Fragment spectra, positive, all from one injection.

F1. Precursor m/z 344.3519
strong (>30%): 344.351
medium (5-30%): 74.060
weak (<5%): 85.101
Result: C21H46NO2+; most likely C21H45NO2 as [M+H]+. No structure assigned. Eluted at 1022 s.
Assigned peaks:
344.351 C21H46NO2+ precursor
85.101 C6H13+
74.060 C3H8NO+
Ranked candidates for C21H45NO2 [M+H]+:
1-amino-3-octadecoxypropan-2-ol, CCCCCCCCCCCCCCCCCCOCC(O)CN, p=11%
2-amino-3-octadecoxypropan-1-ol, CCCCCCCCCCCCCCCCCCOCC(N)CO, p=4%
none of these, p=85%

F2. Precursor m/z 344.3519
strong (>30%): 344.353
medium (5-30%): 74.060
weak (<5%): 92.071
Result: C21H46NO2+; most likely C21H45NO2 as [M+H]+. No structure assigned. Eluted at 1036 s.
Assigned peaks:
344.353 C21H46NO2+ precursor
92.071 C3H10NO2+
74.060 C3H8NO+
Ranked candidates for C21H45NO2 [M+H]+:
1-amino-3-octadecoxypropan-2-ol, CCCCCCCCCCCCCCCCCCOCC(O)CN, p=11%
2-amino-3-octadecoxypropan-1-ol, CCCCCCCCCCCCCCCCCCOCC(N)CO, p=4%
none of these, p=85%

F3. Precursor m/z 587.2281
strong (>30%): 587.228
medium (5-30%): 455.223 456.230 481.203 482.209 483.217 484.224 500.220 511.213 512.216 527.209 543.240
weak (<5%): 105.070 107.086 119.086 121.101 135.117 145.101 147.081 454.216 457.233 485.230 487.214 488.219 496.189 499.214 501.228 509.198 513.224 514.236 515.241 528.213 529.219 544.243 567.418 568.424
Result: Best ion formula, uncertain: C35H31N4O5+. This scan alone may not settle the call. Eluted at 1026 s.

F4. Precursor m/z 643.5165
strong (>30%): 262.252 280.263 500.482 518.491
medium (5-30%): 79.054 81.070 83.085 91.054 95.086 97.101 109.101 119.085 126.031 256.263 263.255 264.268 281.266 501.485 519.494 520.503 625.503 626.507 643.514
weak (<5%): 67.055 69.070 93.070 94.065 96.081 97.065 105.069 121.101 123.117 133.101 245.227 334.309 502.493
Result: C36H72N2O5P+; most likely C36H71N2O5P as [M+H]+. No structure assigned. Eluted at 1022 s.

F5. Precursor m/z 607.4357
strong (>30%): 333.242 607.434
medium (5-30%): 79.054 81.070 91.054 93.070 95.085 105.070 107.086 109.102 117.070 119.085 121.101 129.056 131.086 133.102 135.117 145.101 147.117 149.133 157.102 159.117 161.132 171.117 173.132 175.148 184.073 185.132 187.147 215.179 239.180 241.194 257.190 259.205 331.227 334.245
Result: Best ion formula, uncertain: C39H59O5+. Eluted at 1096 s.
Assigned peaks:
607.434 C39H59O5+ precursor
333.242 C21H33O3+
331.227 C21H31O3+
259.205 C18H27O+
257.190 C18H25O+
239.180 C18H23+
215.179 C16H23+
185.132 C14H17+
175.148 C13H19+
173.132 C13H17+
171.117 C13H15+
161.132 C12H17+
159.117 C12H15+
157.102 C12H13+
149.133 C11H17+
147.117 C11H15+
145.101 C11H13+
135.117 C10H15+
133.102 C10H13+
131.086 C10H11+
121.101 C9H13+
119.085 C9H11+
117.070 C9H9+
109.102 C8H13+
107.086 C8H11+
105.070 C8H9+
95.085 C7H11+
93.070 C7H9+
91.054 C7H7+
81.070 C6H9+
79.054 C6H7+

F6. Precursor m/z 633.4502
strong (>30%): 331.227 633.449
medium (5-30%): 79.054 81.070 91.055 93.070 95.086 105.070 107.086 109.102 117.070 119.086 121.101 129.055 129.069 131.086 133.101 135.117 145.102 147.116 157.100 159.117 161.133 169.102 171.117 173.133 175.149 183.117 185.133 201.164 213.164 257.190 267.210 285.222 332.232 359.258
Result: Best ion formula, uncertain: C41H61O5+. Eluted at 1043 s.
Assigned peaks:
633.449 C41H61O5+ precursor
359.258 C23H35O3+
331.227 C21H31O3+
285.222 C20H29O+
267.210 C20H27+
257.190 C18H25O+
213.164 C16H21+
201.164 C15H21+
185.133 C14H17+
183.117 C14H15+
175.149 C13H19+
173.133 C13H17+
171.117 C13H15+
169.102 C13H13+
161.133 C12H17+
159.117 C12H15+
147.116 C11H15+
145.102 C11H13+
135.117 C10H15+
133.101 C10H13+
131.086 C10H11+
129.069 C10H9+
129.055 C6H9O3+
121.101 C9H13+
119.086 C9H11+
117.070 C9H9+
109.102 C8H13+
107.086 C8H11+
105.070 C8H9+
95.086 C7H11+
93.070 C7H9+
91.055 C7H7+
81.070 C6H9+
79.054 C6H7+

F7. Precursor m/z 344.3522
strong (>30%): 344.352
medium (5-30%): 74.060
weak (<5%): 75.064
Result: C21H46NO2+; most likely C21H45NO2 as [M+H]+. No structure assigned. Eluted at 1095 s.
Assigned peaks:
344.352 C21H46NO2+ precursor
74.060 C3H8NO+
Ranked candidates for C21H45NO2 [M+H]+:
1-amino-3-octadecoxypropan-2-ol, CCCCCCCCCCCCCCCCCCOCC(O)CN, p=10%
2-amino-3-octadecoxypropan-1-ol, CCCCCCCCCCCCCCCCCCOCC(N)CO, p=4%
none of these, p=86%

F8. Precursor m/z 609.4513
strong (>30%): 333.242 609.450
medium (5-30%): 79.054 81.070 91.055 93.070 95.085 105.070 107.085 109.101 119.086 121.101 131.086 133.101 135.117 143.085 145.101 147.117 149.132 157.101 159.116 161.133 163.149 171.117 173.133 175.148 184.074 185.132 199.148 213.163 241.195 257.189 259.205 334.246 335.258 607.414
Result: Candidate ion formulas, none certain: C39H61O5+ 0.76. Top candidate: [M+H]+ of C39H60O5. If C39H61O5+: fragments: 335.258 C21H35O3+, 333.242 C21H33O3+, 259.205 C18H27O+, 241.195 C18H25+, 199.148 C15H19+, 185.132 C14H17+, 175.148 C13H19+, 173.133 C13H17+, 171.117 C13H15+, 163.149 C12H19+, 161.133 C12H17+, 159.116 C12H15+, 157.101 C12H13+, 149.132 C11H17+, 147.117 C11H15+, 145.101 C11H13+, 143.085 C11H11+, 135.117 C10H15+, 133.101 C10H13+, 131.086 C10H11+, 121.101 C9H13+, 119.086 C9H11+, 109.101 C8H13+, 107.085 C8H11+, 105.070 C8H9+, 95.085 C7H11+, 93.070 C7H9+, 91.055 C7H7+, 81.070 C6H9+, 79.054 C6H7+. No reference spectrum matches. Eluted at 1033 s.

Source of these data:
Organism or sample type: Orbicella faveolata
Acquired on: impact II
Preparation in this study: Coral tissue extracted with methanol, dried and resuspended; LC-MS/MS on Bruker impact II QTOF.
This injection: time: Winter; health: SCTLD present; setting: Sand; treatment: amoxicillin; material: coral tissue extract
Study: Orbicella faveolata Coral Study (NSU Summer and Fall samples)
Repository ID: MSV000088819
